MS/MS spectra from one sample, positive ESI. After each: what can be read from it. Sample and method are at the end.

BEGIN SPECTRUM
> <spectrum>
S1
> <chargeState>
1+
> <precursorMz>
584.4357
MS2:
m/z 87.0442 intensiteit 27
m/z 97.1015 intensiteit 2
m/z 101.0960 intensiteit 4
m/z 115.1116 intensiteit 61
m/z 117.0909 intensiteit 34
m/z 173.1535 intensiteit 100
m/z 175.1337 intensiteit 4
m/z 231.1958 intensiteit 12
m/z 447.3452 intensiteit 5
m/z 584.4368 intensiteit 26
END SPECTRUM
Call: Fragments with one fitting formula: 87.0442 C4H7O2+. Formula candidates: C29H62NO10+ (94% of fragment height). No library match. tR 362 s.

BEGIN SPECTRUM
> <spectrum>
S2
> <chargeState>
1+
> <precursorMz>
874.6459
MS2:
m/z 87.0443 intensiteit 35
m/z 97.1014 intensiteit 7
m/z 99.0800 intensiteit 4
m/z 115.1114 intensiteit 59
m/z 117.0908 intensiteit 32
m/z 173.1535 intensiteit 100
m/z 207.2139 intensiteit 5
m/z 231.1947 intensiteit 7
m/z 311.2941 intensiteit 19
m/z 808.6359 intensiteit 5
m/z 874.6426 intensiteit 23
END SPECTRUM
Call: Fragments with one fitting formula: 97.1014 C7H13+, 87.0443 C4H7O2+. No formula scored well. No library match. tR 420 s.

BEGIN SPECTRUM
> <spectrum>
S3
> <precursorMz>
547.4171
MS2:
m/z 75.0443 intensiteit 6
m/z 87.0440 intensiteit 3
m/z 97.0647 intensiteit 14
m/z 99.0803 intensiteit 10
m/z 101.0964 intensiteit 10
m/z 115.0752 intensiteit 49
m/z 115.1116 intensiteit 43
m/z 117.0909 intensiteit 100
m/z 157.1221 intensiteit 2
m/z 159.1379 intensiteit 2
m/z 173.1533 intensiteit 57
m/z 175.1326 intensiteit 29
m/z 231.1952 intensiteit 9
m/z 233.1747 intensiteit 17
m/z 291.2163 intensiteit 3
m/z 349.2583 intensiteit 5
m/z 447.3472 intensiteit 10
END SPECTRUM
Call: Fragments with one fitting formula: 101.0964 C6H13O+, 75.0443 C3H7O2+. Formula candidates: C30H59O8+ (98% of fragment height). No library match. tR 440 s.

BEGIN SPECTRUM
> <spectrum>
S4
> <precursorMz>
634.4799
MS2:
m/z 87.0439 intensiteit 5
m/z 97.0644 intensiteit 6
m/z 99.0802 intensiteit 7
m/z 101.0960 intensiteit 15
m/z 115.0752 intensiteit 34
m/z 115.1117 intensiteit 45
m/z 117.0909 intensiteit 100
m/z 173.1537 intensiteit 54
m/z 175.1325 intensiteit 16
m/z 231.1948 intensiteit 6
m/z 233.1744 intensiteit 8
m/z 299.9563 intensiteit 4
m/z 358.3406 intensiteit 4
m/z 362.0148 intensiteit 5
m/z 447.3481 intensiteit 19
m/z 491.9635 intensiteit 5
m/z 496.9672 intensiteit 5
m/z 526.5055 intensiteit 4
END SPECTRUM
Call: Fragments with one fitting formula: 87.0439 C4H7O2+. Formula candidates: C41H64NO4+ (77% of fragment height). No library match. tR 464 s.

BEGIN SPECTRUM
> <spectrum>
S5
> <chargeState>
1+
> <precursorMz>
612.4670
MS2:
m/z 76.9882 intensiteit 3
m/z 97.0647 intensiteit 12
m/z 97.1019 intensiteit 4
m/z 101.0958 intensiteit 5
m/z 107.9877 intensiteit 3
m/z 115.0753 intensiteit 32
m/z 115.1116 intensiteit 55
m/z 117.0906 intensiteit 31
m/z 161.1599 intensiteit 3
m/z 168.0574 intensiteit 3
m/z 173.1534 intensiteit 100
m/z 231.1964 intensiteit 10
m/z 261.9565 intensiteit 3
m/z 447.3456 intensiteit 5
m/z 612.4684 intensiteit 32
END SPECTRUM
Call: Formula candidates: C31H66NO10+ (82% of fragment height). Assuming C31H66NO10+: fragments: 231.1964 C13H27O3+, 173.1534 C10H21O2+, 117.0906 C6H13O2+, 115.1116 C7H15O+, 115.0753 C6H11O2+, 101.0958 C6H13O+, 97.1019 C7H13+, 97.0647 C6H9O+. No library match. tR 354 s.

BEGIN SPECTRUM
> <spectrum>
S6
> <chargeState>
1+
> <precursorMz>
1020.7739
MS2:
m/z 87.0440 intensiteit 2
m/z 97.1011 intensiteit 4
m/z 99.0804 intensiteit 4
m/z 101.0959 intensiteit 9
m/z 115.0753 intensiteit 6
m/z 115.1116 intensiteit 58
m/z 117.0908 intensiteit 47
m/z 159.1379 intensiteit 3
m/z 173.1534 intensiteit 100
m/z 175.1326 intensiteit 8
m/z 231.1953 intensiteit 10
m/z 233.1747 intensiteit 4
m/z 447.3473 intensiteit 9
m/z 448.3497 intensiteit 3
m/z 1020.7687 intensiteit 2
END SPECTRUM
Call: Ion formula probably C52H110NO17+. tR 430 s.
Ranked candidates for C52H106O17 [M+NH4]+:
- CCCCOCC(C)OCC(C)OCC(C)OCC(C)OCC(C)OCC(C)OCC(C)OCC(C)OCC(C)OCC(C)OCC(C)OCC(C)OCC(C)OCC(C)OCC(C)OCC(C)O (0.48)
- not listed (0.52)
Peaks:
- m/z 97.1011 C7H13+
- m/z 99.0804 C6H11O+
- m/z 101.0959 C6H13O+
- m/z 115.0753 C6H11O2+
- m/z 115.1116 C7H15O+
- m/z 117.0908 C6H13O2+
- m/z 173.1534 C10H21O2+
- m/z 175.1326 C9H19O3+
- m/z 231.1953 C13H27O3+
- m/z 233.1747 C12H25O4+
- m/z 447.3473 C28H47O4+
- m/z 1020.7687 precursor

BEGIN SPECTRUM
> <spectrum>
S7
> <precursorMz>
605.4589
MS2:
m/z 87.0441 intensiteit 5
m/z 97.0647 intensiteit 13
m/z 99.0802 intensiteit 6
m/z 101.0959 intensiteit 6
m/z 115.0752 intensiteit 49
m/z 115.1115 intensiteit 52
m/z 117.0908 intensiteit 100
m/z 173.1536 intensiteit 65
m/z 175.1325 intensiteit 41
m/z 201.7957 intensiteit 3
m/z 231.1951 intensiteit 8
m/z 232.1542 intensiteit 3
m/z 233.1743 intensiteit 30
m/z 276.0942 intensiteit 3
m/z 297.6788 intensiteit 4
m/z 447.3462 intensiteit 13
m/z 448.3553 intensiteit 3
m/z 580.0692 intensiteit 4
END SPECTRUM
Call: Formula candidates: C37H65O4S+ (88% of fragment height). Top candidate: [M+H]+ of C37H64O4S. Assuming C37H65O4S+: peaks explained: 447.3462 C28H47O4+, 233.1743 C12H25O4+, 231.1951 C13H27O3+, 175.1325 C9H19O3+, 173.1536 C10H21O2+, 117.0908 C6H13O2+, 115.1115 C7H15O+, 115.0752 C6H11O2+, 101.0959 C6H13O+, 99.0802 C6H11O+, 97.0647 C6H9O+, 87.0441 C4H7O2+. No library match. tR 456 s.

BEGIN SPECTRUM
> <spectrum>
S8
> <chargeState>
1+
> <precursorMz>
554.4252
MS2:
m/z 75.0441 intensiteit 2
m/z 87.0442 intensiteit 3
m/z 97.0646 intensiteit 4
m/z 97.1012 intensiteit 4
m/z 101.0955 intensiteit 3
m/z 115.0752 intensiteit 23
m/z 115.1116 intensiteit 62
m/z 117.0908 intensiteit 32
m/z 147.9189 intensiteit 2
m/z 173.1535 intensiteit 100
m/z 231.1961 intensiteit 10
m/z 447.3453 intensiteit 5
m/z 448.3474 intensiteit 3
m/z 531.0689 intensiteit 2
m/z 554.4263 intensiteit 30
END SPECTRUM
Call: Formula candidates: C28H60NO9+ (86% of fragment height). Assuming C28H60NO9+: fragment formulas: 231.1961 C13H27O3+, 173.1535 C10H21O2+, 117.0908 C6H13O2+, 115.1116 C7H15O+, 115.0752 C6H11O2+, 97.0646 C6H9O+. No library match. tR 337 s.

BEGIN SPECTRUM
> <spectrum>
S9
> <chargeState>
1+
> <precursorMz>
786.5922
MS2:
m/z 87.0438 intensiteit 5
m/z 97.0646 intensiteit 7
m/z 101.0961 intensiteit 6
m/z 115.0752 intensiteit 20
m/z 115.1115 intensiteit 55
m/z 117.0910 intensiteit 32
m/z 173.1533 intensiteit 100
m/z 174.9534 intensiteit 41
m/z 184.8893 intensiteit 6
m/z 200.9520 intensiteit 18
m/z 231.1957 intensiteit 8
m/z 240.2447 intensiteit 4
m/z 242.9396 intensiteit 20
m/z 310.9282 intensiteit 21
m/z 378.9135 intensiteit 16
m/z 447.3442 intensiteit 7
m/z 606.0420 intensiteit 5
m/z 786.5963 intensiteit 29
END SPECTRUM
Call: Ion formula probably C40H84NO13+. tR 394 s.
Peaks:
- m/z 87.0438 C4H7O2+
- m/z 97.0646 C6H9O+
- m/z 101.0961 C6H13O+
- m/z 115.0752 C6H11O2+
- m/z 115.1115 C7H15O+
- m/z 117.0910 C6H13O2+
- m/z 173.1533 C10H21O2+
- m/z 200.9520 C2HO11+
- m/z 231.1957 C13H27O3+
- m/z 786.5963 precursor

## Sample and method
Source: Homo sapiens
Acquired on: Q Exactive
Extract: methanol-water (1:1)
Method: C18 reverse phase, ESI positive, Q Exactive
Clinical group: no disease reported
Material: tooth powder
Study: phase2 1000 teeth
Keywords: Teeth, Stains
